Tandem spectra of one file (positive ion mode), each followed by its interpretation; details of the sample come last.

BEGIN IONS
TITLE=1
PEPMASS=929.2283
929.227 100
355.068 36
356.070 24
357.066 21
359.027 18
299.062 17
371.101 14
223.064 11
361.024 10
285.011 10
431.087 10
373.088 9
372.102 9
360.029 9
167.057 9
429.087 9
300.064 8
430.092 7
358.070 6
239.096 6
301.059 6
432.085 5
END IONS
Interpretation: Reads as siloxane background ion. Retention 591 s.

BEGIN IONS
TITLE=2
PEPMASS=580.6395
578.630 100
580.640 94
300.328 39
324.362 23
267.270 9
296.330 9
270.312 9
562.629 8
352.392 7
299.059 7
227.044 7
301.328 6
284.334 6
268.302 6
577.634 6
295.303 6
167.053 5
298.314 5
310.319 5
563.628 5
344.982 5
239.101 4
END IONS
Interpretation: Best ion formula, uncertain: C39H82NO+. Retention 573 s.

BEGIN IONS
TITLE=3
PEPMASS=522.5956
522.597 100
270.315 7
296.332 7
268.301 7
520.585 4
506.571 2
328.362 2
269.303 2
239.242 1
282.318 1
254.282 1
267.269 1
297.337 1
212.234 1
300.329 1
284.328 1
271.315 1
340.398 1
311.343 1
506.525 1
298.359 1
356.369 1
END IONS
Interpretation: Best ion formula, uncertain: C36H76N+. This scan alone may not settle the call. Retention 577 s.
Annotated peaks: 522.597 C36H76N+ precursor; 506.571 C35H72N+; 340.398 C23H50N+; 296.332 C20H42N+; 282.318 C19H40N+; 270.315 C18H40N+; 268.301 C18H38N+

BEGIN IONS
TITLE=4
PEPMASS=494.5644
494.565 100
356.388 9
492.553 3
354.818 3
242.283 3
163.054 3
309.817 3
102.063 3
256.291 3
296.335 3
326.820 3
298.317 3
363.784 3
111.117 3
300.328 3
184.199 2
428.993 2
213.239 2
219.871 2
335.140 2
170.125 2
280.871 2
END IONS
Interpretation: Best ion formula, uncertain: C34H72N+. This scan alone may not settle the call. Retention 561 s.

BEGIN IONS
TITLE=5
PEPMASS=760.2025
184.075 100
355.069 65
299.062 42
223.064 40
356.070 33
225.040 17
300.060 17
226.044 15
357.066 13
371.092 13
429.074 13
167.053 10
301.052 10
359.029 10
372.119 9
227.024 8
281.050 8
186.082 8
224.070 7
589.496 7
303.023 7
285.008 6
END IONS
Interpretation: Reads as siloxane background ion. This scan alone may not settle the call. Retention 584 s.

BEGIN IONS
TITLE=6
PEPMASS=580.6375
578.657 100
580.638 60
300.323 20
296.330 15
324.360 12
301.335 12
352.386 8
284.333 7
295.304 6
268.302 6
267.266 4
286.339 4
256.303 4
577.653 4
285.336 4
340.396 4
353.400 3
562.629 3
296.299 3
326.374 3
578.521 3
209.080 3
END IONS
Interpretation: Best ion formula, uncertain: C39H82NO+. This scan alone may not settle the call. Retention 580 s.

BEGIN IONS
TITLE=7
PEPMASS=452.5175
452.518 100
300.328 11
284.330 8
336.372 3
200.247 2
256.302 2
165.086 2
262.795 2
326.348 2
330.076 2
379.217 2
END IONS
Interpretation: Best ion formula, uncertain: C31H66N+. Retention 586 s.

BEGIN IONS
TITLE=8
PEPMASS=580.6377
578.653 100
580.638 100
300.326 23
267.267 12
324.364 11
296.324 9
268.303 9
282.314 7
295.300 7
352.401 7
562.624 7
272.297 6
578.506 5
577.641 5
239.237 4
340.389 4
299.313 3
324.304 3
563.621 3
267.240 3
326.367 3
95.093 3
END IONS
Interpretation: Best ion formula, uncertain: C39H82NO+. This scan alone may not settle the call. Retention 564 s.

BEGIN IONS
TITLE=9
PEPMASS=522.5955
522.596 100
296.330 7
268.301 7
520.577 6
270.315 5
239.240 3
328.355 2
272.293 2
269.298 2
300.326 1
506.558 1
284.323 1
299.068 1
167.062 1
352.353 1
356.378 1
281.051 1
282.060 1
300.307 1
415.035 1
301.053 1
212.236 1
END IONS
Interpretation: Best ion formula, uncertain: C36H76N+. Retention 576 s.

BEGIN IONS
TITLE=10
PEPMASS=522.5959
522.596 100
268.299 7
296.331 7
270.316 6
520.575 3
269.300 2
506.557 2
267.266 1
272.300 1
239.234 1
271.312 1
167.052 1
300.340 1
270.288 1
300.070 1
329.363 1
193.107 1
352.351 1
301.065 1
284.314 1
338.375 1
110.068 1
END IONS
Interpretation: The ion is C36H76N+. Retention 573 s.

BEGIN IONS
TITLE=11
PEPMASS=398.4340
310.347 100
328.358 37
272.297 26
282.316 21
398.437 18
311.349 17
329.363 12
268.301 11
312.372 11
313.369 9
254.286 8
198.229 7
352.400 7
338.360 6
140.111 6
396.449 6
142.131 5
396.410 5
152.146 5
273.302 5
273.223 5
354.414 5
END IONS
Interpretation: Best ion formula, uncertain: C26H56NO+. Retention 561 s.
Chance of each structure for C26H56NO [M]+: 1-hydroxyethyl(trioctyl)azanium, CCCCCCCC[N+](CCCCCCCC)(CCCCCCCC)C(C)O (0.04); 2-hydroxyethyl(trioctyl)azanium, CCCCCCCC[N+](CCO)(CCCCCCCC)CCCCCCCC (0.03); decyl-hydroxy-dioctylazanium, CCCCCCCCCC[N+](O)(CCCCCCCC)CCCCCCCC (0.03); not listed (0.90)
Annotated peaks: 398.437 C26H56NO+ precursor; 354.414 C24H52N+; 328.358 C21H46NO+; 310.347 C21H44N+; 282.316 C19H40N+; 272.297 C17H38NO+; 268.301 C18H38N+; 254.286 C17H36N+

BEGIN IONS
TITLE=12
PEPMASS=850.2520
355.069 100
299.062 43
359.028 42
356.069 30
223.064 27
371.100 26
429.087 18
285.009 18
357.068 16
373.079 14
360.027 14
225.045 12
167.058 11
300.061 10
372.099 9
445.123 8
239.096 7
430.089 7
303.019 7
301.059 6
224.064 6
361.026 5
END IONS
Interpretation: Reads as siloxane background ion. Retention 567 s.

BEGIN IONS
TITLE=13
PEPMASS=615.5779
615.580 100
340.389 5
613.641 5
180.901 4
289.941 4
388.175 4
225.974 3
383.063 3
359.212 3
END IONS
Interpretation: The ion is C38H76N2NaO2+. This ion alone may not settle the call. Retention 564 s.

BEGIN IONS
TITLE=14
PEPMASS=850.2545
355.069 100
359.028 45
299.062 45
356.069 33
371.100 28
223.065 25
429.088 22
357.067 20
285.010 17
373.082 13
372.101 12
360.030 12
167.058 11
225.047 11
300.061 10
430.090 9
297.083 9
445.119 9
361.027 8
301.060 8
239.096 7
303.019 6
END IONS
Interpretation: Reads as siloxane background ion. Retention 565 s.

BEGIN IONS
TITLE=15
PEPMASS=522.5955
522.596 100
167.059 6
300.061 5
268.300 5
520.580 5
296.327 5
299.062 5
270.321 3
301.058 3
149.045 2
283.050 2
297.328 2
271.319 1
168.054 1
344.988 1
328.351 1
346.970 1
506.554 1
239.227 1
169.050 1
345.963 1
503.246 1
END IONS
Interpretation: Best ion formula, uncertain: C36H76N+. Retention 574 s.

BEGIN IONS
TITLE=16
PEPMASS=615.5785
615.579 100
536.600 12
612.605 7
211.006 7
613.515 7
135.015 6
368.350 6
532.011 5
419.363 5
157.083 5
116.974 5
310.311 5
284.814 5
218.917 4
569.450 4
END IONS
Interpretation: The ion is C38H76N2NaO2+. This ion alone may not settle the call. Retention 571 s.

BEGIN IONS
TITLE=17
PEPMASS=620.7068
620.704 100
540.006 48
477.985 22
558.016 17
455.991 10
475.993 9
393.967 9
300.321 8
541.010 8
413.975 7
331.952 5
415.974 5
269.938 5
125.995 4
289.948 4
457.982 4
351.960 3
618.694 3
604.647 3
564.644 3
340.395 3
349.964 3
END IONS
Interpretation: Reads as inorganic or metal-containing ion. Retention 576 s.

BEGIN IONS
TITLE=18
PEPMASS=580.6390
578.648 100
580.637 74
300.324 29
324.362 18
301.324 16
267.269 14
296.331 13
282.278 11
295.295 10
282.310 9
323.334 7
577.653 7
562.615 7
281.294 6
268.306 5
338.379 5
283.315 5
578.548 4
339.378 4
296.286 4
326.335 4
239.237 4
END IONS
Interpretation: Best ion formula, uncertain: C39H82NO+. This scan alone may not settle the call. Retention 578 s.

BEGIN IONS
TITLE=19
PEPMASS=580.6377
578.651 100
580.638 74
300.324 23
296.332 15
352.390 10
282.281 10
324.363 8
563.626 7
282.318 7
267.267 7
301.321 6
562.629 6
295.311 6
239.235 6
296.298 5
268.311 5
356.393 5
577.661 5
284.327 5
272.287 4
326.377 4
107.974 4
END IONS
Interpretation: Best ion formula, uncertain: C39H82NO+. This scan alone may not settle the call. Retention 576 s.

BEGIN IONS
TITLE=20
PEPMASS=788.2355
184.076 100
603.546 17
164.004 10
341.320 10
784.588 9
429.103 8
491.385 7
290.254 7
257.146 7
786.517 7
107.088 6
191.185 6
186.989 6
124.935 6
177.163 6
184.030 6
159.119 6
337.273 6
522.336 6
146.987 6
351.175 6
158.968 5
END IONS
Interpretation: Reads as siloxane background ion. This scan alone may not settle the call. Retention 580 s.

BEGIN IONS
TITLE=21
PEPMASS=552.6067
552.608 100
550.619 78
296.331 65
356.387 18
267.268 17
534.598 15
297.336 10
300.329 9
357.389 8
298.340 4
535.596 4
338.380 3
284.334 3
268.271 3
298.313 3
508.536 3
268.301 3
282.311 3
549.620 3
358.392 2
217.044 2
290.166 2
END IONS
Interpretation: Best ion formula, uncertain: C37H78NO+. Retention 565 s.

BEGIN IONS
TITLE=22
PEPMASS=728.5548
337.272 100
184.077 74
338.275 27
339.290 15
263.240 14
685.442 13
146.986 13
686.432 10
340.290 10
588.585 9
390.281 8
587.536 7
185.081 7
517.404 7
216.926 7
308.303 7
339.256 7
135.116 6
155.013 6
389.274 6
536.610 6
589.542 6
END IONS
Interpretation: The ion is C41H79NO7P+. Retention 581 s.

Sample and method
Acquired on: impact
Sample metadata: run type: blank
Title: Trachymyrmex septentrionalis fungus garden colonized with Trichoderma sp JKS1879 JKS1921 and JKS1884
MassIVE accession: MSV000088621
